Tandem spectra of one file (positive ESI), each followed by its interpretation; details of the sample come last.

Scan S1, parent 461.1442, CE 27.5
85.0291:0.08 (C4H5O2+)
255.0652:0.10 (C15H11O4+)
270.0523:0.05
283.0602:0.07 (C16H11O5+ loss of C7H14O5)
284.0678:0.16 (C16H12O5+•)
299.0913:1.00 (C17H15O5+ loss of C6H10O5)
461.1441:0.09 (C23H25O10+ precursor)
ID: [M+H]+ of C23H24O10; a weak lead is 6,4'-Dimethoxyisoflavone-7-glucoside, COc1ccc(-c2coc3cc(OC4OC(CO)C(O)C(O)C4O)c(OC)cc3c2=O)cc1 or something close to it.

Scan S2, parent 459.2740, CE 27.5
55.0552:0.20 (C4H7+)
67.0551:0.22 (C5H7+)
79.0550:0.23 (C6H7+)
81.0342:0.15 (C5H5O+)
81.0706:0.18 (C6H9+)
91.0548:0.18 (C7H7+)
93.0705:0.13 (C7H9+)
97.1018:0.14 (C7H13+)
105.0704:0.14 (C8H9+)
107.0497:0.13 (C7H7O+)
107.0860:0.13 (C8H11+)
125.0964:0.11 (C8H13O+)
145.0649:0.22 (C10H9O+)
273.1486:0.15 (C17H21O3+ loss of C10H18O3)
349.2163:0.15 (C24H29O2+ loss of C3H10O4)
367.2271:0.36 (C24H31O3+ loss of C3H8O3)
385.2375:0.33 (C24H33O4+ loss of C3H6O2)
459.2745:1.00 (C27H39O6+ precursor)
ID: Likely formula C27H38O6 ([M+H]+, ion C27H39O6+).

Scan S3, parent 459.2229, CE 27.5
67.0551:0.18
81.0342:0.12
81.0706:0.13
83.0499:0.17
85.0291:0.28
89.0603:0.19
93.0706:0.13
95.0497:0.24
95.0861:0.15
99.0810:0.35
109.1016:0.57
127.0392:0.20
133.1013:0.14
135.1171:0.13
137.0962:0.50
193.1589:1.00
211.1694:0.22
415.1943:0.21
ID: Losses from the precursor: C12H20O10 to 135.1171. By mass alone: 137.0962 C9H13O+, 135.1171 C10H15+, 133.1013 C10H13+, 127.0392 C6H7O3+, 109.1016 C8H13+, 99.0810 C6H11O+, 95.0861 C7H11+, 95.0497 C6H7O+, 93.0706 C7H9+, 89.0603 C4H9O2+, 85.0291 C4H5O2+, 81.0706 C6H9+, 81.0342 C5H5O+. Commonly read as 89.0603 (polyethylene glycol unit), though other structures fit. No confident formula. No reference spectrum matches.

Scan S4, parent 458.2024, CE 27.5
103.0547:0.06 (C8H7+)
120.0811:1.00 (C8H10N+)
136.0760:0.04 (C8H10NO+)
166.0865:0.57 (C9H12NO2+)
259.0753:0.05
ID: Likely formula C21H31NO10 ([M+H]+, ion C21H32NO10+). Class: Carboxylic acids and derivatives.

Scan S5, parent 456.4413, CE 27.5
57.0708:0.14 (C4H9+)
67.0551:0.02 (C5H7+)
69.0708:0.02 (C5H9+)
70.0660:0.13
71.0864:0.08 (C5H11+)
81.0706:0.02 (C6H9+)
83.0862:0.02 (C6H11+)
85.1019:0.03 (C6H13+)
88.0764:0.18
95.0862:0.03 (C7H11+)
102.0919:0.12
200.2010:0.46 (C12H26NO+)
218.2117:0.04 (C12H28NO2+)
283.2633:0.49 (C18H35O2+ loss of C10H23NO)
456.4413:1.00 (C28H58NO3+ precursor)
ID: Tentative composition C28H58NO3+.

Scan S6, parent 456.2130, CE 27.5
85.0291:0.14 (C4H5O2+)
86.0971:0.14 (C5H12N+)
118.0655:0.06 (C8H8N+)
119.0733:0.68 (C8H9N+•)
134.0603:0.15 (C8H8NO+)
135.0680:0.10
141.0182:0.09 (C6H5O4+)
145.0498:0.08 (C6H9O4+)
252.1021:0.12 (C16H14NO2+)
254.1179:0.18 (C16H16NO2+)
256.0968:0.06 (C15H14NO3+)
269.1286:0.36 (C16H17N2O2+ loss of C8H13NO4)
298.1073:0.09 (C17H16NO4+ loss of C7H14N2O2)
315.1339:1.00 (C17H19N2O4+ loss of C7H11NO2)
383.1949:0.05
428.2184:0.26 (C23H30N3O5+ loss of CO)
439.1872:0.10 (C24H27N2O6+ loss of NH3)
456.2138:0.11 (C24H30N3O6+ precursor)
ID: [M+H]+ of C24H29N3O6; a weak lead is Renieramide, CC(C)CC1NC(=O)C(N)Cc2ccc(O)c(c2)Oc2ccc(cc2)CC(C(=O)O)NC1=O or something close to it. Class: Carboxylic acids and derivatives.
Ranked candidates for C24H29N3O6 [M+H]+: Renieramide, CC(C)CC1NC(=O)C(N)Cc2ccc(O)c(c2)Oc2ccc(cc2)CC(C(=O)O)NC1=O 0.35; CCC(C)C1NC(=O)C(N)Cc2ccc(O)c(c2)Oc2ccc(cc2)CC(C(=O)O)NC1=O (in silico) 0.07; not listed 0.58

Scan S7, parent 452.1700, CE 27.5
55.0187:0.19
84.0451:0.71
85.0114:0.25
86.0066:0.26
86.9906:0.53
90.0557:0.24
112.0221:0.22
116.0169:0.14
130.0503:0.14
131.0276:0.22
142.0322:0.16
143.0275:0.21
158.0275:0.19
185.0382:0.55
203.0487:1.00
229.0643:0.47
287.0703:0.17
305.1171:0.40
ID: Candidate ion formulas, none certain: C17H30N3O9S+, score 0.54. The first would be C17H29N3O9S as [M+H]+. Under C17H30N3O9S+: fragment formulas: 305.1171 C12H21N2O5S+, 287.0703 C11H15N2O5S+, 158.0275 C6H8NO2S+, 143.0275 C5H7N2OS+, 142.0322 C6H8NOS+, 131.0276 C4H7N2OS+, 130.0503 C5H8NO3+, 116.0169 C4H6NOS+, 112.0221 C5H6NS+, 90.0557 C3H8NO2+, 86.9906 C3H3OS+, 86.0066 C3H4NS+, 85.0114 C4H5S+, 84.0451 C4H6NO+, 55.0187 C3H3O+. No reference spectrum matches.

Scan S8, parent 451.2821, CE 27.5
55.0551:0.11 (C4H7+)
57.0705:0.05 (C4H9+)
67.0552:0.09 (C5H7+)
69.0707:0.15 (C5H9+)
79.0548:0.05 (C6H7+)
81.0707:0.13 (C6H9+)
83.0863:0.10 (C6H11+)
93.0703:0.04 (C7H9+)
95.0861:0.09 (C7H11+)
97.1017:0.05 (C7H13+)
109.1014:0.05 (C8H13+)
113.0003:0.71 (CH6O4P+)
121.1012:0.04 (C9H13+)
169.0263:1.00 (C4H10O5P+)
339.2896:0.38 (C21H39O3+ loss of CH5O4P)
ID: [M+H]+ of C22H43O7P; a weak lead is CCCCCCCCC=CCCCCCCCC(=O)OCC(O)COP(=O)(O)OC or something close to it. Class: Glycerophospholipids.
Ranked candidates for C22H43O7P [M+H]+: CCCCCCCCC=CCCCCCCCC(=O)OCC(O)COP(=O)(O)OC 0.50; CCCCCCCCC=CCCCCCCCC(=O)OC(CO)COP(=O)(O)OC 0.07; not listed 0.43

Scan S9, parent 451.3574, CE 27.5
57.0709:0.22 (C4H9+)
69.0706:0.07 (C5H9+)
71.0864:0.16 (C5H11+)
81.0705:0.08 (C6H9+)
95.0862:0.07 (C7H11+)
105.0340:0.12 (C7H5O+)
131.0858:0.09 (C10H11+)
157.0653:0.07 (C11H9O+)
159.0809:0.10 (C11H11O+)
171.0804:0.20 (C12H11O+)
185.0968:0.18 (C13H13O+)
187.0755:1.00 (C12H11O2+)
197.0961:0.12 (C14H13O+)
199.0747:0.13
211.1121:0.08 (C15H15O+)
213.0913:0.10 (C14H13O2+)
227.1070:0.10 (C15H15O2+)
451.3575:0.84 (C31H47O2+ precursor)
ID: [M+H]+ of C31H46O2; a weak lead is Phylloquinone, CC(=CCC1=C(C)C(=O)c2ccccc2C1=O)CCCC(C)CCCC(C)CCCC(C)C or something close to it. Class: Prenol lipids.
Ranked candidates for C31H46O2 [M+H]+: Phylloquinone, CC(=CCC1=C(C)C(=O)c2ccccc2C1=O)CCCC(C)CCCC(C)CCCC(C)C 0.56; CC(=CCC1=C(C)C(=O)c2ccccc2C1=O)CCCC(C)CCC(C)CCCCC(C)C 0.13; Cc1c2c(c3ccccc3c1O)OC(C)(CCCC(C)CCCC(C)CCCC(C)C)C=C2 0.06; not listed 0.25

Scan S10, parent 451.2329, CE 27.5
67.0551:0.05 (C5H7+)
81.0706:0.11 (C6H9+)
91.0547:0.06 (C7H7+)
93.0704:0.04 (C7H9+)
95.0862:0.09 (C7H11+)
137.0595:0.08 (C8H9O2+)
148.0520:0.16 (C9H8O2+•)
161.1330:0.05 (C12H17+)
166.0626:0.09
179.1429:0.07 (C12H19O+)
181.0861:1.00 (C10H13O3+)
195.1017:0.05 (C11H15O3+)
207.1014:0.07 (C12H15O3+)
233.1170:0.05 (C14H17O3+)
251.1271:0.04
271.1905:0.13 (C15H27O4+ loss of C9H8O4)
400.1884:0.08
415.2128:0.06 (C24H31O6+ loss of 2 H2O)
ID: Likely formula C24H34O8 ([M+H]+, ion C24H35O8+).
Ranked candidates for C24H34O8 [M+H]+: 2,3-bis[(3,4,5-trimethoxyphenyl)methyl]butane-1,4-diol, COc1cc(CC(CO)C(CO)Cc2cc(OC)c(OC)c(OC)c2)cc(OC)c1OC 0.19; 2,3-dimethyl-1,4-bis(3,4,5-trimethoxyphenyl)butane-2,3-diol, COc1cc(CC(C)(O)C(C)(O)Cc2cc(OC)c(OC)c(OC)c2)cc(OC)c1OC 0.08; not listed 0.73

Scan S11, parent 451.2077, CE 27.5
120.0811:0.12 (C8H10N+)
124.0759:0.07 (C7H10NO+)
134.0601:0.05 (C8H8NO+)
146.0598:0.05 (C9H8NO+)
148.0758:0.11 (C9H10NO+)
164.0708:0.53 (C9H10NO2+)
243.1495:0.08 (C15H19N2O+)
271.1443:0.25 (C16H19N2O2+ loss of C6H12O6)
289.1548:1.00 (C16H21N2O3+ loss of C6H10O5)
ID: Tentative composition C22H31N2O8+.

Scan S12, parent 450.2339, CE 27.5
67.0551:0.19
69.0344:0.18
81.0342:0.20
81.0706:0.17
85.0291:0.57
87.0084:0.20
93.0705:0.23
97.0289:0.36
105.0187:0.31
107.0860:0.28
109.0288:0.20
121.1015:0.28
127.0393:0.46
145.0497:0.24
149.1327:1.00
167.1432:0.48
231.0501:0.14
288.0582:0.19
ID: Candidate ion formulas, none certain: C20H36NO10+, score 0.75. The first would be C20H32O10 as [M+NH4]+. Under C20H36NO10+: main product ions: 231.0501 C9H11O7+, 167.1432 C11H19O+, 149.1327 C11H17+, 145.0497 C6H9O4+, 127.0393 C6H7O3+, 121.1015 C9H13+, 109.0288 C6H5O2+, 107.0860 C8H11+, 105.0187 C3H5O4+, 97.0289 C5H5O2+, 93.0705 C7H9+, 87.0084 C3H3O3+, 85.0291 C4H5O2+, 81.0706 C6H9+, 81.0342 C5H5O+, 69.0344 C4H5O+, 67.0551 C5H7+. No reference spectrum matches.

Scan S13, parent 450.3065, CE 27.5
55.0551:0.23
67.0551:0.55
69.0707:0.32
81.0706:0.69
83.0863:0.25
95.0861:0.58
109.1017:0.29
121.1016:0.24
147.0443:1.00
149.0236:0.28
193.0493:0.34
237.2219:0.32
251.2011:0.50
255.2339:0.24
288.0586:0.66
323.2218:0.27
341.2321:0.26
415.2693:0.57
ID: Losses from the precursor: H2O + NH3 to 415.2693. By mass alone: 121.1016 C9H13+, 109.1017 C8H13+, 95.0861 C7H11+, 81.0706 C6H9+. No confident formula. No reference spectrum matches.

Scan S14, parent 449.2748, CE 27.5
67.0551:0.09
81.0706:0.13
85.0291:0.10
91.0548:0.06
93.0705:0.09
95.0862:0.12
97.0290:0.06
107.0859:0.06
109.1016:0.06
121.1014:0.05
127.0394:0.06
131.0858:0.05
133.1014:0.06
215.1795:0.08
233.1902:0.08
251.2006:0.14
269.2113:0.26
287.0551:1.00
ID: Losses from the precursor: C6H12O6 to 269.2113. By mass alone: 133.1014 C10H13+, 131.0858 C10H11+, 127.0394 C6H7O3+, 121.1014 C9H13+, 109.1016 C8H13+, 107.0859 C8H11+, 97.0290 C5H5O2+, 95.0862 C7H11+, 93.0705 C7H9+, 91.0548 C7H7+, 85.0291 C4H5O2+. No confident formula. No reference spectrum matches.

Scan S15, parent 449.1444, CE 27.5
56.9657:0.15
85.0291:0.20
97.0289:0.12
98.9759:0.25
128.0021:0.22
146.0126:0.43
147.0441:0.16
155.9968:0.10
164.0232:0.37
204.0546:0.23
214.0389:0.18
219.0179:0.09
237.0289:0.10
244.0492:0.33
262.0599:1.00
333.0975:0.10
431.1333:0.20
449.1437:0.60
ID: By mass alone: 97.0289 C5H5O2+, 85.0291 C4H5O2+. No confident formula. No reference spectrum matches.

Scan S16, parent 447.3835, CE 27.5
55.0552:0.48 (C4H7+)
57.0708:0.88 (C4H9+)
69.0707:0.90 (C5H9+)
71.0864:0.59 (C5H11+)
83.0862:0.69 (C6H11+)
85.1018:0.32 (C6H13+)
97.1017:0.63 (C7H13+)
111.1171:0.43 (C8H15+)
125.1326:0.19 (C9H17+)
135.0805:0.15 (C9H11O+)
139.0759:0.25 (C8H11O2+)
149.0236:0.60
151.0753:0.20 (C9H11O2+)
153.0911:0.16 (C9H13O2+)
165.0912:0.73 (C10H13O2+)
181.0860:0.28 (C10H13O3+)
429.3729:0.23 (C29H49O2+ loss of H2O)
447.3831:1.00 (C29H51O3+ precursor)
ID: Likely formula C29H50O3 ([M+H]+, ion C29H51O3+). Class: Prenol lipids.
Ranked candidates for C29H50O3 [M+H]+: Tocopherylquinone, CC1=C(C)C(=O)C(CCC(C)(O)CCCC(C)CCCC(C)CCCC(C)C)=C(C)C1=O 0.30; Cc1c(O)c(C)c2c(c1CO)OC(C)(CCCC(C)CCCC(C)CCCC(C)C)CC2 0.16; CC1=C(C)C2(O)OC(C)(CCCC(C)CCCC(C)CCCC(C)C)CCC2=C(C)C1=O 0.10; CC1=C(C)C2=C(CCC(C)(CCCC(C)CCCC(C)CCCC(C)C)O2)C(C)(O)C1=O 0.07; Cc1c(C)c2c(c(C)c1OO)CCC(C)(CCCC(C)CCCC(C)CCCC(C)C)O2 0.06; not listed 0.31

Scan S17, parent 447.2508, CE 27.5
57.0344:0.11 (C3H5O+)
67.0551:0.26 (C5H7+)
69.0707:0.11 (C5H9+)
79.0549:0.18 (C6H7+)
81.0706:0.29 (C6H9+)
91.0549:0.10 (C7H7+)
93.0704:0.21 (C7H9+)
95.0861:0.20 (C7H11+)
98.9848:0.10 (H4O4P+)
105.0704:0.10 (C8H9+)
107.0860:0.13 (C8H11+)
113.0002:1.00 (CH6O4P+)
121.1015:0.12 (C9H13+)
169.0262:0.62 (C4H10O5P+)
243.2104:0.10 (C18H27+)
261.2213:0.26 (C18H29O+ loss of C4H11O6P)
335.2582:0.37 (C21H35O3+ loss of CH5O4P)
447.2506:0.16 (C22H40O7P+ precursor)
ID: Tentative composition C22H40O7P+.
Ranked candidates for C22H39O7P [M+H]+: CCC=CCC=CCC=CCCCCCCCC(=O)OCC(O)COP(=O)(O)OC (in silico) 0.15; not listed 0.85

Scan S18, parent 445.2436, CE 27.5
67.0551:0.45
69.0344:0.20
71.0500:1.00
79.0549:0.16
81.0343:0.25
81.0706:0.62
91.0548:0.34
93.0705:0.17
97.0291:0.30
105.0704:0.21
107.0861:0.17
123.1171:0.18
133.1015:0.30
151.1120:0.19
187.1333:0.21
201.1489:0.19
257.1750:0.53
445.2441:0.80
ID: By mass alone: 151.1120 C10H15O+, 133.1015 C10H13+, 123.1171 C9H15+, 107.0861 C8H11+, 105.0704 C8H9+, 97.0291 C5H5O2+, 93.0705 C7H9+, 91.0548 C7H7+, 79.0549 C6H7+. Commonly read as 91.0548 (benzyl or tropylium), though other structures fit. No confident formula. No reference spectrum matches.

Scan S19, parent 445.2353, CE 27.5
67.0551:0.20 (C5H7+)
79.0550:0.20 (C6H7+)
81.0706:0.22 (C6H9+)
91.0548:0.25 (C7H7+)
93.0704:0.26 (C7H9+)
95.0861:0.17 (C7H11+)
105.0703:0.24 (C8H9+)
107.0860:0.15 (C8H11+)
113.0002:0.63 (CH6O4P+)
119.0858:0.26 (C9H11+)
121.1013:0.14 (C9H13+)
131.0857:0.15 (C10H11+)
133.1014:0.20 (C10H13+)
147.1169:0.17 (C11H15+)
161.1327:0.21 (C12H17+)
241.1953:0.36 (C18H25+)
259.2058:0.35 (C18H27O+ loss of C4H11O6P)
333.2423:1.00 (C21H33O3+ loss of CH5O4P)
ID: Likely formula C22H37O7P ([M+H]+, ion C22H38O7P+).
Ranked candidates for C22H37O7P [M+H]+: CCC=CCC=CCC=CCC=CCCCCC(=O)OCC(O)COP(=O)(O)OC (in silico) 0.08; CCC=CCC=CCC=CCC=CCCCCC(=O)OC(CO)COP(=O)(O)OC (in silico) 0.03; not listed 0.89

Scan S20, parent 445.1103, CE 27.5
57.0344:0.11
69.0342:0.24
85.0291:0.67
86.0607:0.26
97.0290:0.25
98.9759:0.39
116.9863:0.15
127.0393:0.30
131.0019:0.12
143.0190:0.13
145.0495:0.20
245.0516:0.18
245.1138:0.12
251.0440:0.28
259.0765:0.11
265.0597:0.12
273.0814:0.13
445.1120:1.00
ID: By mass alone: 127.0393 C6H7O3+, 97.0290 C5H5O2+, 86.0607 C4H8NO+, 85.0291 C4H5O2+, 69.0342 C4H5O+. No confident formula. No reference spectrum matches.

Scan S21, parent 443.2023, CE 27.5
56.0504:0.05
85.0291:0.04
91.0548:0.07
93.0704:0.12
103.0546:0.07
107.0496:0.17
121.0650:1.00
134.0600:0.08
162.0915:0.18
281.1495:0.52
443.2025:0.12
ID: Losses from the precursor: C6H10O5 to 281.1495. Candidate ion formulas, none certain: C20H31N2O9+, score 0.83; C21H35N2O4S2+, score 0.10. Under C20H31N2O9+: fragment formulas: 281.1495 C14H21N2O4+, 162.0915 C10H12NO+, 134.0600 C8H8NO+, 121.0650 C8H9O+, 107.0496 C7H7O+, 103.0546 C8H7+, 93.0704 C7H9+, 91.0548 C7H7+, 85.0291 C4H5O2+, 56.0504 C3H6N+. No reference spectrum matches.

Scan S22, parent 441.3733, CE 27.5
55.0551:0.45 (C4H7+)
57.0708:0.54 (C4H9+)
67.0551:0.39 (C5H7+)
69.0707:0.87 (C5H9+)
71.0864:0.31 (C5H11+)
81.0706:0.56 (C6H9+)
83.0863:0.55 (C6H11+)
95.0861:1.00 (C7H11+)
97.1018:0.31 (C7H13+)
107.0861:0.43 (C8H11+)
109.1017:0.62 (C8H13+)
119.0857:0.23 (C9H11+)
121.1014:0.48 (C9H13+)
123.1171:0.25 (C9H15+)
135.1172:0.32 (C10H15+)
149.1319:0.27 (C11H17+)
405.3533:0.37 (C30H45+ loss of 2 H2O)
423.3652:0.34
ID: Likely formula C30H48O2 ([M+H]+, ion C30H49O2+).
Ranked candidates for C30H48O2 [M+H]+: CC(C)C1CCC2(C)C3C(C=C4C5CC(C)(C)CCC5(C)CCC42C)OC(=O)CCC13C 0.07; CC1(C)CCCC2(C)C1CCC1(C)C2CCC2C34CCC(C3CCC21C)C(C)(C)OC4=O 0.03; Soyaspongenol C, CC1(C)C=CC2(C)CCC3(C)C(=CCC4C5(C)CCC(O)C(C)(CO)C5CCC43C)C2C1 0.03; not listed 0.87

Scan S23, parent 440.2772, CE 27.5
55.0551:0.18 (C4H7+)
57.0344:0.07 (C3H5O+)
57.0707:0.11 (C4H9+)
67.0550:0.09 (C5H7+)
69.0706:0.29 (C5H9+)
81.0704:0.12 (C6H9+)
83.0862:0.18 (C6H11+)
93.0700:0.07 (C7H9+)
95.0861:0.17 (C7H11+)
97.1015:0.13 (C7H13+)
105.0702:0.07 (C8H9+)
107.0859:0.07 (C8H11+)
111.0808:0.09 (C7H11O+)
113.0002:0.30 (CH6O4P+)
121.1015:0.08 (C9H13+)
149.1324:0.08 (C11H17+)
169.0265:0.32 (C4H10O5P+)
311.2583:1.00 (C19H35O3+ loss of CH8NO4P)
ID: Likely formula C20H39O7P ([M+NH4]+, ion C20H43NO7P+).
Ranked candidates for C20H39O7P [M+NH4]+: CCCCCCC=CCCCCCCCC(=O)OCC(O)COP(=O)(O)OC (in silico) 0.19; not listed 0.81

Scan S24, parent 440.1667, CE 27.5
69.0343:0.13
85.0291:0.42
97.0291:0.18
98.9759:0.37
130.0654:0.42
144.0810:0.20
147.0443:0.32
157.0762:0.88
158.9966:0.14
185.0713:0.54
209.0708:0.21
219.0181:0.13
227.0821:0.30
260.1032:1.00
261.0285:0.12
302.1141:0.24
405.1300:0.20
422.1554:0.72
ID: Losses from the precursor: H2O + NH3 to 405.1300, C6H12O6 to 260.1032. Candidate ion formulas, none certain: C19H26N3O9+, score 0.86. The first would be C19H25N3O9 as [M+H]+. Under C19H26N3O9+: main product ions: 422.1554 C19H24N3O8+, 405.1300 C19H21N2O8+, 302.1141 C15H16N3O4+, 260.1032 C13H14N3O3+, 227.0821 C13H11N2O2+, 209.0708 C13H9N2O+, 185.0713 C11H9N2O+, 157.0762 C10H9N2+, 147.0443 C9H7O2+, 144.0810 C10H10N+, 130.0654 C9H8N+, 97.0291 C5H5O2+, 85.0291 C4H5O2+, 69.0343 C4H5O+. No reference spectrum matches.

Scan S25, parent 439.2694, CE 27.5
67.0551:1.00 (C5H7+)
79.0550:0.73 (C6H7+)
81.0343:0.48 (C5H5O+)
81.0706:0.66 (C6H9+)
85.0292:0.38 (C4H5O2+)
91.0549:0.70 (C7H7+)
93.0705:0.66 (C7H9+)
95.0863:0.38 (C7H11+)
105.0704:0.54 (C8H9+)
107.0859:0.37 (C8H11+)
109.1017:0.48 (C8H13+)
119.0858:0.54 (C9H11+)
121.1013:0.35 (C9H13+)
131.0859:0.35 (C10H11+)
133.1014:0.38 (C10H13+)
147.1171:0.46 (C11H15+)
259.2060:0.38 (C18H27O+ loss of C6H12O6)
439.2689:0.55 (C24H39O7+ precursor)
ID: Likely formula C24H38O7 ([M+H]+, ion C24H39O7+).

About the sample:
Study organism: Robinia pseudoacacia
Acquired on: Q Exactive
Study: Reference metabolome of Robinia pseudoacacia, several tissues, redundant spectra removed
